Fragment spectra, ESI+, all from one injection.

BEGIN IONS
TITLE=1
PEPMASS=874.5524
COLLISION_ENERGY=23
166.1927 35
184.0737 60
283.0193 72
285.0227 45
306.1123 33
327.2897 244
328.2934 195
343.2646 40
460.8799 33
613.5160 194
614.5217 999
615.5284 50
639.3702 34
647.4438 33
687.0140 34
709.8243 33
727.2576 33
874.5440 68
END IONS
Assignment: Composition C46H82O13P+; not identified further. What was isolated is the M+1 isotope of that ion. Elutes at 6.6 min.

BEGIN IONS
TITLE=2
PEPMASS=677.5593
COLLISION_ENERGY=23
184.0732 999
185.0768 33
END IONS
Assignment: Likely the lipid SM 32:0;O2 (C37H77N2O6P, [M+H]+). (p = 0.88). Elutes at 6.6 min.
Annotated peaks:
184.0732 = C5H15NO4P+

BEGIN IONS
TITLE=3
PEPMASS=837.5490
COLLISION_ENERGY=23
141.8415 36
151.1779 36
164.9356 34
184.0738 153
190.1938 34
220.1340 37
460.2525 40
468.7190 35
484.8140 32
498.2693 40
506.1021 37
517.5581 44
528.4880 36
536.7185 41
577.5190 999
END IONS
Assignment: Tentative composition C43H82O13P+. (p = 0.72). Elutes at 6.6 min.
Annotated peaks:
184.0738 = C9H12O4+•
577.5190 = C37H69O4+

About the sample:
Source: Homo sapiens
MS platform: Thermo Orbitrap Exploris 240
Study design: Human fibroblasts were infected with HCMV or mock-infected and fed a deuterium-labeled LPC(17:0) tracer or ethanol vehicle. Lipids were extracted at 24, 48 and 72 hours post infection to measure PC synthesis via the Lands cycle.
Time: 24 hours post infection
Treatment: mock infection
Strain: HFF-hTERT fibroblasts
Material: cultured fibroblast cells
Study: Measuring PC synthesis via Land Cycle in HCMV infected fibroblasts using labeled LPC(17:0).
